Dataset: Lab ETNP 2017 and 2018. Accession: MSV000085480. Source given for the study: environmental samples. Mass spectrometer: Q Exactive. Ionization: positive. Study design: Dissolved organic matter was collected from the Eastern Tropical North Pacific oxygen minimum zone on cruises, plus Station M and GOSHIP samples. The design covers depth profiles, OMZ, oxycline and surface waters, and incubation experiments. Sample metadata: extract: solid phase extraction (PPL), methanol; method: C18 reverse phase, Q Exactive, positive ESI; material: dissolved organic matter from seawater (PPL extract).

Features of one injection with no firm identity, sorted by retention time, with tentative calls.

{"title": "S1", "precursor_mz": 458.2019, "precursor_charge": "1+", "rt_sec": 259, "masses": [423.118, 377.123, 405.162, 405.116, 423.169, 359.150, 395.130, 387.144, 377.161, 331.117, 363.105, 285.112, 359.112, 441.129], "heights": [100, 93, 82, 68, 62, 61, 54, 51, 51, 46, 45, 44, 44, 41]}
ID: Composition C21H32NO10+; not identified further.

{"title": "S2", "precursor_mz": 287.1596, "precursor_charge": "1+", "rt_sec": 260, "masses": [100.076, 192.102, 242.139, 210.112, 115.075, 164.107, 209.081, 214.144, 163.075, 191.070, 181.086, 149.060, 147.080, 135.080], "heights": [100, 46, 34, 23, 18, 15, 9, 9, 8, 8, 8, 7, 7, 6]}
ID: Mass differences fit CH3NO to 242.139. Fragments: 242.139 C12H20NO4+, 210.112 C11H16NO3+, 192.102 C11H14NO2+, 164.107 C10H14NO+, 115.075 C6H11O2+, 100.076 C5H10NO+. Tentative composition C13H23N2O5+.

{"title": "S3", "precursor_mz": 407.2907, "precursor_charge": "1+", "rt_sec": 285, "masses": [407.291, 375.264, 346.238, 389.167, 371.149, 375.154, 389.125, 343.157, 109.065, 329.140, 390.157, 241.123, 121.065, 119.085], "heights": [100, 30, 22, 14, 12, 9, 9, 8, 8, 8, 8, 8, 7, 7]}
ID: Mass differences fit CH4O to 375.264. By mass alone: 121.065 C8H9O+, 119.085 C9H11+, 109.065 C7H9O+.

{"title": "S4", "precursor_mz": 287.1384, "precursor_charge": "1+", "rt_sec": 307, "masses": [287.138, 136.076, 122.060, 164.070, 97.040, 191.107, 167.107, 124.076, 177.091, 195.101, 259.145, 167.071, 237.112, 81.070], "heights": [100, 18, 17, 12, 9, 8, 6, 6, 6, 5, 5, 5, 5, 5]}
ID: By mass alone: 167.071 C9H11O3+, 136.076 C8H10NO+, 124.076 C7H10NO+, 122.060 C7H8NO+, 97.040 C4H5N2O+. Commonly read as 136.076 (tyrosine immonium), though other structures fit. Tentative formulas, best first: C16H19N2O3+ (score 0.26, explains 83%).

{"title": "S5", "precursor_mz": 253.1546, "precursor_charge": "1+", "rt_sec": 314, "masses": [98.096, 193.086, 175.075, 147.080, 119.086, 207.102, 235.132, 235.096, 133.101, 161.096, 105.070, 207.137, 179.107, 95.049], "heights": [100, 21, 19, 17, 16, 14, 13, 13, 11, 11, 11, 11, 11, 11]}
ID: Fragments: 207.102 C12H15O3+, 193.086 C11H13O3+, 175.075 C11H11O2+, 147.080 C10H11O+, 119.086 C9H11+, 98.096 C6H12N+. Tentative composition C13H21N2O3+.

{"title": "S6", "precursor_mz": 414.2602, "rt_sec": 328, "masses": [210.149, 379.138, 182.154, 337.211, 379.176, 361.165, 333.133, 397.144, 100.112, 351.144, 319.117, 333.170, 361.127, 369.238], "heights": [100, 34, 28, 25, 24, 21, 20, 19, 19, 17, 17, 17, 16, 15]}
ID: Mass differences fit CH3NO to 369.238. By mass alone: 100.112 C6H14N+.

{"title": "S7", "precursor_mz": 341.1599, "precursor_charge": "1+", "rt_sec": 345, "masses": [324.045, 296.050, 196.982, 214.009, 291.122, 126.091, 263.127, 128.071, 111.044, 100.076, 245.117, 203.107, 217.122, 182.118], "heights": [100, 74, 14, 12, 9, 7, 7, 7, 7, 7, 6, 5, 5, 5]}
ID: Tentative composition C17H25O7+. Much of the strong signal is not assigned to this ion.

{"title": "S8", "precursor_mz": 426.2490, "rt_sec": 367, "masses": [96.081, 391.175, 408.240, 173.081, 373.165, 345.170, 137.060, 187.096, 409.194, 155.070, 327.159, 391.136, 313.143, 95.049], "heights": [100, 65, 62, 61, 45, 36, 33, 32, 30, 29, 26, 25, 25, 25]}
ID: By mass alone: 155.070 C8H11O3+, 96.081 C6H10N+, 95.049 C6H7O+.
